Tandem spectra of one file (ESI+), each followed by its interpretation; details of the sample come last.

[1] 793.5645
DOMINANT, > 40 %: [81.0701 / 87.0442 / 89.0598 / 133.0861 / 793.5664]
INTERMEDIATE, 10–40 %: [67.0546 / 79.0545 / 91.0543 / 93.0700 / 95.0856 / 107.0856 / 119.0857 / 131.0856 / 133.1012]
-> C40H82NaO13+; most likely C40H82O13 as [M+Na]+. No structure assigned. Class: Organooxygen compounds. Another ion of the same compound would help confirm this. Elutes at 7.7 min.
Assigned peaks: 67.0546: C5H7+; 79.0545: C6H7+; 81.0701: C6H9+; 87.0442: C4H7O2+; 89.0598: C4H9O2+; 91.0543: C7H7+; 93.0700: C7H9+; 95.0856: C7H11+; 107.0856: C8H11+; 119.0857: C9H11+; 131.0856: C10H11+; 793.5664: C40H82NaO13+ (precursor)

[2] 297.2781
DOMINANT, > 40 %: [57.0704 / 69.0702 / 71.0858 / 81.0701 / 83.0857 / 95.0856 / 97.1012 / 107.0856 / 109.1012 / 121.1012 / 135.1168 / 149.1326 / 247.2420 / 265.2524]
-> Tentatively the lipid FA 18:1 methyl ester (C19H36O2, [M+H]+). Elutes at 7.8 min.
Assigned peaks: 57.0704: C4H9+; 69.0702: C5H9+; 71.0858: C5H11+; 81.0701: C6H9+; 83.0857: C6H11+; 95.0856: C7H11+; 97.1012: C7H13+; 107.0856: C8H11+ loss of C11H26O2; 109.1012: C8H13+ loss of C11H24O2; 135.1168: C10H15+ loss of C9H22O2; 149.1326: C11H17+ loss of C8H20O2; 247.2420: C18H31+ loss of CH6O2; 265.2524: C18H33O+ loss of CH4O

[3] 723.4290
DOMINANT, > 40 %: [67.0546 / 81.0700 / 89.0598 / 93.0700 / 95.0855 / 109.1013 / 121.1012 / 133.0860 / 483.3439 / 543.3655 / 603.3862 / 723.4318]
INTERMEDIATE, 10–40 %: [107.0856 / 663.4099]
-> Tentative composition C39H63O12+. This scan alone may not settle the call. Elutes at 7.9 min.
Assigned peaks: 67.0546: C5H7+; 81.0700: C6H9+; 89.0598: C4H9O2+; 93.0700: C7H9+; 95.0855: C7H11+; 107.0856: C8H11+; 109.1013: C8H13+; 543.3655: C33H51O6+ loss of C6H12O6; 603.3862: C35H55O8+ loss of C4H8O4; 663.4099: C37H59O10+ loss of C2H4O2; 723.4318: C39H63O12+ (precursor)

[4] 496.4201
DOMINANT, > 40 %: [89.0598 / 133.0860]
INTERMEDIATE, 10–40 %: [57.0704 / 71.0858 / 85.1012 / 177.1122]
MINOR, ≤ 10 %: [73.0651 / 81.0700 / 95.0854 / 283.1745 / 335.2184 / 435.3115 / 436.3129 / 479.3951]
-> [M+NH4]+ of C26H54O7; a weak lead is 3,6,9,12,15,18-Hexaoxadotriacontan-1-ol, CCCCCCCCCCCCCCOCCOCCOCCOCCOCCOCCO or something close to it. Class: Organooxygen compounds. Elutes at 7.7 min.
Possible structures for C26H54O7 [M+NH4]+ (probability): 0.56 3,6,9,12,15,18-Hexaoxadotriacontan-1-ol, CCCCCCCCCCCCCCOCCOCCOCCOCCOCCOCCO; 0.44 other
Assigned peaks: 57.0704: C4H9+; 71.0858: C5H11+; 73.0651: C4H9O+; 81.0700: C6H9+; 85.1012: C6H13+; 95.0854: C7H11+; 283.1745: C12H27O7+; 479.3951: C26H55O7+ loss of NH3

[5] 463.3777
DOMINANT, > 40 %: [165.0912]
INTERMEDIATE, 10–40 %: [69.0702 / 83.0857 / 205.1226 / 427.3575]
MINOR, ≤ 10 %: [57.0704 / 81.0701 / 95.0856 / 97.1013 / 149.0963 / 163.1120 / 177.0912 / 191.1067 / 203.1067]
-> [M+H]+ of C29H50O4; a weak lead is Cc1c(C)c2c(c(C)c1O)CCC(C)(CCCC(C)CCCC(C)(O)CCCC(C)(C)O)O2 or something close to it. Elutes at 7.9 min.
Possible structures for C29H50O4 [M+H]+ (probability): 0.15 Cc1c(C)c2c(c(C)c1O)CCC(C)(CCCC(C)CCCC(C)(O)CCCC(C)(C)O)O2; 0.05 Cc1c(C)c2c(c(C)c1O)CCC(C)(CCCC(C)CC(O)CC(C)CCCC(C)(C)O)O2; 0.80 other
Assigned peaks: 57.0704: C4H9+; 69.0702: C5H9+; 81.0701: C6H9+; 83.0857: C6H11+; 95.0856: C7H11+; 97.1013: C7H13+; 149.0963: C10H13O+; 163.1120: C11H15O+; 165.0912: C10H13O2+; 177.0912: C11H13O2+; 191.1067: C12H15O2+; 203.1067: C13H15O2+; 205.1226: C13H17O2+; 427.3575: C29H47O2+ loss of 2 H2O

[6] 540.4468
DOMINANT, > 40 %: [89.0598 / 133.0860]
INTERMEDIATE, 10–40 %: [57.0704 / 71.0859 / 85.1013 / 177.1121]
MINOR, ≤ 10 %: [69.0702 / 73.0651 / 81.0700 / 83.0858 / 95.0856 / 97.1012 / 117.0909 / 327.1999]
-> [M+NH4]+ of C28H58O8; a weak lead is CCCCCCCCCCCCCCOCCOCCOCCOCCOCCOCCOCCO or something close to it. Class: Organooxygen compounds. Elutes at 7.7 min.
Possible structures for C28H58O8 [M+NH4]+ (probability): 0.52 CCCCCCCCCCCCCCOCCOCCOCCOCCOCCOCCOCCO; 0.48 other
Assigned peaks: 57.0704: C4H9+; 69.0702: C5H9+; 71.0859: C5H11+; 73.0651: C4H9O+; 81.0700: C6H9+; 83.0858: C6H11+; 85.1013: C6H13+; 95.0856: C7H11+; 97.1012: C7H13+; 117.0909: C6H13O2+; 327.1999: C14H31O8+

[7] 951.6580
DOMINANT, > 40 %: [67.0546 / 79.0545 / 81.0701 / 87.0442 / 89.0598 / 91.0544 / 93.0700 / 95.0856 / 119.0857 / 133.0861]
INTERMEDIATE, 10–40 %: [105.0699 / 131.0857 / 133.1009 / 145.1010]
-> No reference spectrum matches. No formula scored well. Small ions: 145.1010 C11H13+, 131.0857 C10H11+, 119.0857 C9H11+, 105.0699 C8H9+, 95.0856 C7H11+, 93.0700 C7H9+, 91.0544 C7H7+, 89.0598 C4H9O2+, 87.0442 C4H7O2+, 81.0701 C6H9+, 79.0545 C6H7+, 67.0546 C5H7+. Commonly read as 91.0544 (benzyl or tropylium), 89.0598 (polyethylene glycol unit), though other structures fit. Elutes at 7.8 min.

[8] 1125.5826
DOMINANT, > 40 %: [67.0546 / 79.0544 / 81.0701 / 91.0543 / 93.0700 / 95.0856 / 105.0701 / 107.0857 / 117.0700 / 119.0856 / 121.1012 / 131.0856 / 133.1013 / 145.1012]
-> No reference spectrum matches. No formula scored well. Small ions: 145.1012 C11H13+, 131.0856 C10H11+, 119.0856 C9H11+, 117.0700 C9H9+, 107.0857 C8H11+, 105.0701 C8H9+, 95.0856 C7H11+, 93.0700 C7H9+, 91.0543 C7H7+, 81.0701 C6H9+, 79.0544 C6H7+, 67.0546 C5H7+. Commonly read as 91.0543 (benzyl or tropylium), though other structures fit. Elutes at 7.6 min.

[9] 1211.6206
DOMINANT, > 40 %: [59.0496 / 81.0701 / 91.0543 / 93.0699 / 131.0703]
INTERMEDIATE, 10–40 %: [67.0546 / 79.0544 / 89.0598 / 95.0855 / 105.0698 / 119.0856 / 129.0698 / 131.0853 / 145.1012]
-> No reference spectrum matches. No formula scored well. Small ions: 145.1012 C11H13+, 131.0853 C10H11+, 131.0703 C6H11O3+, 129.0698 C10H9+, 119.0856 C9H11+, 105.0698 C8H9+, 95.0855 C7H11+, 93.0699 C7H9+, 91.0543 C7H7+, 89.0598 C4H9O2+, 81.0701 C6H9+, 79.0544 C6H7+, 67.0546 C5H7+, 59.0496 C3H7O+. Commonly read as 91.0543 (benzyl or tropylium), 89.0598 (polyethylene glycol unit), though other structures fit. Elutes at 7.7 min.

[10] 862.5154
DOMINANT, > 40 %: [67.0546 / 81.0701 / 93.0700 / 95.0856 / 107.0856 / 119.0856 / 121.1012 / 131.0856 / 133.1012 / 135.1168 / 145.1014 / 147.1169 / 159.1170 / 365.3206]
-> C43H76NO16+; most likely C43H72O16 as [M+NH4]+. No structure assigned. Elutes at 7.6 min.
Assigned peaks: 67.0546: C5H7+; 81.0701: C6H9+; 93.0700: C7H9+; 95.0856: C7H11+; 107.0856: C8H11+; 119.0856: C9H11+; 131.0856: C10H11+; 135.1168: C10H15+; 145.1014: C11H13+; 147.1169: C11H15+; 159.1170: C12H15+; 365.3206: C27H41+

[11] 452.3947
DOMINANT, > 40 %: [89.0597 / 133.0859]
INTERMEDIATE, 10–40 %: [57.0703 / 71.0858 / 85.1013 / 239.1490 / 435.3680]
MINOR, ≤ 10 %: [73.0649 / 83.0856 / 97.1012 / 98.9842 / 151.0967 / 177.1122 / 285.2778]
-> [M+NH4]+ of C24H50O6; a weak lead is CCCCCCCCCCCCCCOCCOCCOCCOCCOCCO or something close to it. Class: Organooxygen compounds. Elutes at 7.7 min.
Possible structures for C24H50O6 [M+NH4]+ (probability): 0.55 CCCCCCCCCCCCCCOCCOCCOCCOCCOCCO; 0.45 other
Assigned peaks: 57.0703: C4H9+; 71.0858: C5H11+; 73.0649: C4H9O+; 83.0856: C6H11+; 85.1013: C6H13+; 97.1012: C7H13+; 151.0967: C6H15O4+; 239.1490: C10H23O6+; 435.3680: C24H51O6+ loss of NH3

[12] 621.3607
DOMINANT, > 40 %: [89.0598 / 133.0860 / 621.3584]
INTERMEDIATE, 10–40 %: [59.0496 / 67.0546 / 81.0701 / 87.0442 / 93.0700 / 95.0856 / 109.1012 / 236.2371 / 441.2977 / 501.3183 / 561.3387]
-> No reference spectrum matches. No formula scored well. Precursor loses C2H4O2 to 561.3387, C6H12O6 to 441.2977. Small ions: 109.1012 C8H13+, 95.0856 C7H11+, 93.0700 C7H9+, 89.0598 C4H9O2+, 87.0442 C4H7O2+, 81.0701 C6H9+, 67.0546 C5H7+, 59.0496 C3H7O+. Commonly read as 89.0598 (polyethylene glycol unit), though other structures fit. Elutes at 7.7 min.

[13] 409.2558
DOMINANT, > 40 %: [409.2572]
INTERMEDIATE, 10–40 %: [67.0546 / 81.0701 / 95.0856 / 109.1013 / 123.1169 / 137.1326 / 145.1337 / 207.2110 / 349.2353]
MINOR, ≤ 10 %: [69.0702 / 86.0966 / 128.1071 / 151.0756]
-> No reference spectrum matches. Ranked ion formulas (unconfirmed): C19H33N6O4+ (score 0.09, explains 93%). Precursor loses C2H4O2 to 349.2353. Small ions: 145.1337 C7H17N2O+, 137.1326 C10H17+, 128.1071 C7H14NO+, 123.1169 C9H15+, 109.1013 C8H13+, 95.0856 C7H11+, 86.0966 C5H12N+, 81.0701 C6H9+, 69.0702 C5H9+, 67.0546 C5H7+. Commonly read as 86.0966 (leucine or isoleucine immonium), though other structures fit. Elutes at 7.6 min.

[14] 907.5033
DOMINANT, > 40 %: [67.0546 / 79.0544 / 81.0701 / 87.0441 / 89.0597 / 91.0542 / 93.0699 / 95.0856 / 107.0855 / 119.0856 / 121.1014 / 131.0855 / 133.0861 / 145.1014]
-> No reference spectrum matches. No formula scored well. Small ions: 145.1014 C11H13+, 131.0855 C10H11+, 119.0856 C9H11+, 107.0855 C8H11+, 95.0856 C7H11+, 93.0699 C7H9+, 91.0542 C7H7+, 89.0597 C4H9O2+, 87.0441 C4H7O2+, 81.0701 C6H9+, 79.0544 C6H7+, 67.0546 C5H7+. Commonly read as 91.0542 (benzyl or tropylium), 89.0597 (polyethylene glycol unit), though other structures fit. Elutes at 8.0 min.

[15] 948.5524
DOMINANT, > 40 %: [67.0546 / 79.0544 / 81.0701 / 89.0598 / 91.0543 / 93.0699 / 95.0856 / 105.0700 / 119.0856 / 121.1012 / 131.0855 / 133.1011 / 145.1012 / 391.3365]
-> C47H82NO18+; most likely C47H78O18 as [M+NH4]+. No structure assigned. Elutes at 7.7 min.
Assigned peaks: 67.0546: C5H7+; 79.0544: C6H7+; 81.0701: C6H9+; 89.0598: C4H9O2+; 91.0543: C7H7+; 93.0699: C7H9+; 95.0856: C7H11+; 105.0700: C8H9+; 119.0856: C9H11+; 131.0855: C10H11+; 145.1012: C11H13+; 391.3365: C29H43+

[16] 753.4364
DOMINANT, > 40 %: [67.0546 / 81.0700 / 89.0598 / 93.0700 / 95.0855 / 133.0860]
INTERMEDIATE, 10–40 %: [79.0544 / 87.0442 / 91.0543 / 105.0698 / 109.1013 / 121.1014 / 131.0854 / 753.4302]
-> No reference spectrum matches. No formula scored well. Small ions: 131.0854 C10H11+, 109.1013 C8H13+, 105.0698 C8H9+, 95.0855 C7H11+, 93.0700 C7H9+, 91.0543 C7H7+, 89.0598 C4H9O2+, 87.0442 C4H7O2+, 81.0700 C6H9+, 79.0544 C6H7+, 67.0546 C5H7+. Commonly read as 91.0543 (benzyl or tropylium), 89.0598 (polyethylene glycol unit), though other structures fit. Elutes at 7.8 min.

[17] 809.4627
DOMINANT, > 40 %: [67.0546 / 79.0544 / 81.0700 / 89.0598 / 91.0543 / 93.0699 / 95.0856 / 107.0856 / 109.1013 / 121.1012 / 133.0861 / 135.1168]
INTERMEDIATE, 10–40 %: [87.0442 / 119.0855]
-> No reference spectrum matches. No formula scored well. Small ions: 135.1168 C10H15+, 119.0855 C9H11+, 109.1013 C8H13+, 107.0856 C8H11+, 95.0856 C7H11+, 93.0699 C7H9+, 91.0543 C7H7+, 89.0598 C4H9O2+, 87.0442 C4H7O2+, 81.0700 C6H9+, 79.0544 C6H7+, 67.0546 C5H7+. Commonly read as 91.0543 (benzyl or tropylium), 89.0598 (polyethylene glycol unit), though other structures fit. Elutes at 7.9 min.

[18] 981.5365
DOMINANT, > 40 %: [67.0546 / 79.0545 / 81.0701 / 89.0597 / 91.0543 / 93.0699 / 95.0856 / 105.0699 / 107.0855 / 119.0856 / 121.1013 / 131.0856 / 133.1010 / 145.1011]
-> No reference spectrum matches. No formula scored well. Small ions: 145.1011 C11H13+, 131.0856 C10H11+, 119.0856 C9H11+, 107.0855 C8H11+, 105.0699 C8H9+, 95.0856 C7H11+, 93.0699 C7H9+, 91.0543 C7H7+, 89.0597 C4H9O2+, 81.0701 C6H9+, 79.0545 C6H7+, 67.0546 C5H7+. Commonly read as 91.0543 (benzyl or tropylium), 89.0597 (polyethylene glycol unit), though other structures fit. Elutes at 7.9 min.

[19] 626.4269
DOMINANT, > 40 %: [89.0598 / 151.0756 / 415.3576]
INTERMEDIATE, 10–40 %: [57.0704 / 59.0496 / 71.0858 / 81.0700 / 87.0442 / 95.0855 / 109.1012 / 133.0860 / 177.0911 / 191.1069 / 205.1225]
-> Tentative composition C34H60NO9+. Elutes at 7.6 min.
Assigned peaks: 57.0704: C4H9+; 59.0496: C3H7O+; 71.0858: C5H11+; 81.0700: C6H9+; 87.0442: C4H7O2+; 95.0855: C7H11+; 109.1012: C8H13+; 151.0756: C9H11O2+; 177.0911: C11H13O2+; 191.1069: C12H15O2+; 205.1225: C13H17O2+; 415.3576: C28H47O2+

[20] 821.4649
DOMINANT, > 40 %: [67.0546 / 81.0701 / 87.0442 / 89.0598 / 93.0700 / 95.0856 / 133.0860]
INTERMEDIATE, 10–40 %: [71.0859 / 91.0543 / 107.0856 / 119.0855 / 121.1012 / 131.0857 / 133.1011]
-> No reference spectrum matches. No formula scored well. Small ions: 131.0857 C10H11+, 119.0855 C9H11+, 107.0856 C8H11+, 95.0856 C7H11+, 93.0700 C7H9+, 91.0543 C7H7+, 89.0598 C4H9O2+, 87.0442 C4H7O2+, 81.0701 C6H9+, 71.0859 C5H11+, 67.0546 C5H7+. Commonly read as 91.0543 (benzyl or tropylium), 89.0598 (polyethylene glycol unit), though other structures fit. Elutes at 8.0 min.

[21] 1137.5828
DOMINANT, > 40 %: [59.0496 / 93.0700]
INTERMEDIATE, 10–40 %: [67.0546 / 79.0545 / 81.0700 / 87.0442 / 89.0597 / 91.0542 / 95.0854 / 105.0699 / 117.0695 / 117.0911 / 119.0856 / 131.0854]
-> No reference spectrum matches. No formula scored well. Small ions: 131.0854 C10H11+, 119.0856 C9H11+, 117.0911 C6H13O2+, 117.0695 C9H9+, 105.0699 C8H9+, 95.0854 C7H11+, 93.0700 C7H9+, 91.0542 C7H7+, 89.0597 C4H9O2+, 87.0442 C4H7O2+, 81.0700 C6H9+, 79.0545 C6H7+, 67.0546 C5H7+, 59.0496 C3H7O+. Commonly read as 91.0542 (benzyl or tropylium), 89.0597 (polyethylene glycol unit), though other structures fit. Elutes at 7.7 min.

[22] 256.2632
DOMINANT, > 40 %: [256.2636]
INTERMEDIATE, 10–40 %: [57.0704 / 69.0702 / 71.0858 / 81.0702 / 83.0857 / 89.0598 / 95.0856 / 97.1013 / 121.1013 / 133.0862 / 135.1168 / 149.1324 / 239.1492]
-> C16H34NO+; most likely C16H33NO as [M+H]+. No structure assigned. Elutes at 7.6 min.
Assigned peaks: 57.0704: C4H9+ loss of C12H25NO; 69.0702: C5H9+ loss of C11H25NO; 71.0858: C5H11+ loss of C11H23NO; 81.0702: C6H9+ loss of C10H25NO; 83.0857: C6H11+ loss of C10H23NO; 95.0856: C7H11+ loss of C9H23NO; 97.1013: C7H13+ loss of C9H21NO; 135.1168: C10H15+ loss of C6H19NO; 256.2636: C16H34NO+ (precursor)

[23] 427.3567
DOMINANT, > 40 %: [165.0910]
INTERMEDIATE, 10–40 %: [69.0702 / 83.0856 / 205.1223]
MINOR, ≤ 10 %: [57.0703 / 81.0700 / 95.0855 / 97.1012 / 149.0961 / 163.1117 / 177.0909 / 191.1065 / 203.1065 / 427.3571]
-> C29H47O2+; most likely C29H46O2 as [M+H]+. No structure assigned. Class: Prenol lipids. Elutes at 7.9 min.
Possible structures for C29H46O2 [M+H]+ (probability): 0.49 CC(C)=CCCC(C)=CCCC(C)CCCC1(C)CCc2c(C)c(O)c(C)c(C)c2O1; 0.51 other
Assigned peaks: 57.0703: C4H9+; 69.0702: C5H9+; 81.0700: C6H9+; 83.0856: C6H11+; 95.0855: C7H11+; 97.1012: C7H13+; 149.0961: C10H13O+; 163.1117: C11H15O+; 165.0910: C10H13O2+; 177.0909: C11H13O2+; 191.1065: C12H15O2+; 203.1065: C13H15O2+; 205.1223: C13H17O2+; 427.3571: C29H47O2+ (precursor)

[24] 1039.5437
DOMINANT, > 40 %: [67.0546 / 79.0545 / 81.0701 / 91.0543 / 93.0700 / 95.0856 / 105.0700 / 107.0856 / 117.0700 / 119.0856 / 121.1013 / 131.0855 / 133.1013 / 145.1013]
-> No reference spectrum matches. No formula scored well. Small ions: 145.1013 C11H13+, 131.0855 C10H11+, 119.0856 C9H11+, 117.0700 C9H9+, 107.0856 C8H11+, 105.0700 C8H9+, 95.0856 C7H11+, 93.0700 C7H9+, 91.0543 C7H7+, 81.0701 C6H9+, 79.0545 C6H7+, 67.0546 C5H7+. Commonly read as 91.0543 (benzyl or tropylium), though other structures fit. Elutes at 7.6 min.

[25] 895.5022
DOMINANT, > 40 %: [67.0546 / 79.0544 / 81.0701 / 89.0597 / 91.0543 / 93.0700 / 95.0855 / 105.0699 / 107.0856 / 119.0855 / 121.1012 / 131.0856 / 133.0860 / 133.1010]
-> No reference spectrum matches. No formula scored well. Small ions: 131.0856 C10H11+, 119.0855 C9H11+, 107.0856 C8H11+, 105.0699 C8H9+, 95.0855 C7H11+, 93.0700 C7H9+, 91.0543 C7H7+, 89.0597 C4H9O2+, 81.0701 C6H9+, 79.0544 C6H7+, 67.0546 C5H7+. Commonly read as 91.0543 (benzyl or tropylium), 89.0597 (polyethylene glycol unit), though other structures fit. Elutes at 7.9 min.

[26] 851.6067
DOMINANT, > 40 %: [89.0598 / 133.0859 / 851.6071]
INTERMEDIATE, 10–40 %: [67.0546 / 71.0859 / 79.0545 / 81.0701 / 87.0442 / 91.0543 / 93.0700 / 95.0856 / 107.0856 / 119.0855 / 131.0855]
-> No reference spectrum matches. No formula scored well. Small ions: 131.0855 C10H11+, 119.0855 C9H11+, 107.0856 C8H11+, 95.0856 C7H11+, 93.0700 C7H9+, 91.0543 C7H7+, 89.0598 C4H9O2+, 87.0442 C4H7O2+, 81.0701 C6H9+, 79.0545 C6H7+, 71.0859 C5H11+, 67.0546 C5H7+. Commonly read as 91.0543 (benzyl or tropylium), 89.0598 (polyethylene glycol unit), though other structures fit. Elutes at 7.9 min.

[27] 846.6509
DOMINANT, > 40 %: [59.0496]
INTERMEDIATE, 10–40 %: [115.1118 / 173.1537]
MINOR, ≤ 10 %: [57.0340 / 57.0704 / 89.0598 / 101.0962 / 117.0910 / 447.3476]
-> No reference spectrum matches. No formula scored well. Small ions: 117.0910 C6H13O2+, 115.1118 C7H15O+, 59.0496 C3H7O+, 57.0704 C4H9+. Elutes at 7.9 min.

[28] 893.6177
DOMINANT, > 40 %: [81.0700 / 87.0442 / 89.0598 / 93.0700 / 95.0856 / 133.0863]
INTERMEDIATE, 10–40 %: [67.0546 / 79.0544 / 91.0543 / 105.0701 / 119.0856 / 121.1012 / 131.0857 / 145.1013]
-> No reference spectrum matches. No formula scored well. Small ions: 145.1013 C11H13+, 131.0857 C10H11+, 119.0856 C9H11+, 105.0701 C8H9+, 95.0856 C7H11+, 93.0700 C7H9+, 91.0543 C7H7+, 89.0598 C4H9O2+, 87.0442 C4H7O2+, 81.0700 C6H9+, 79.0544 C6H7+, 67.0546 C5H7+. Commonly read as 91.0543 (benzyl or tropylium), 89.0598 (polyethylene glycol unit), though other structures fit. Elutes at 7.6 min.

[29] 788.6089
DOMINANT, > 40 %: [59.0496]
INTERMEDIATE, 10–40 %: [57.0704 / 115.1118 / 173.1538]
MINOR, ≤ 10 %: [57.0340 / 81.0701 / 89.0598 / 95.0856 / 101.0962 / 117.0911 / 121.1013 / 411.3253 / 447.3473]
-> C40H86NO13+; most likely C40H82O13 as [M+NH4]+. No structure assigned. Class: Organooxygen compounds. Elutes at 7.6 min.
Possible structures for C40H82O13 [M+NH4]+ (probability): 0.40 CCCCOCC(C)OCC(C)OCC(C)OCC(C)OCC(C)OCC(C)OCC(C)OCC(C)OCC(C)OCC(C)OCC(C)OCC(C)O; 0.26 CCCCOC(C)COC(C)COC(C)COC(C)COC(C)COC(C)COC(C)COC(C)COC(C)COC(C)COC(C)COC(C)CO; 0.34 other
Assigned peaks: 57.0704: C4H9+; 59.0496: C3H7O+; 115.1118: C7H15O+; 117.0911: C6H13O2+; 173.1538: C10H21O2+

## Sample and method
Sample origin: Homo sapiens
MS platform: Q Exactive
Study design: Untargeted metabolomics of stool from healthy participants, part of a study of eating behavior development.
Extract: ethanol-water (9:1)
Clinical group: healthy
Method: C18 RP-UHPLC, Q Exactive, positive mode
Material: stool
Study: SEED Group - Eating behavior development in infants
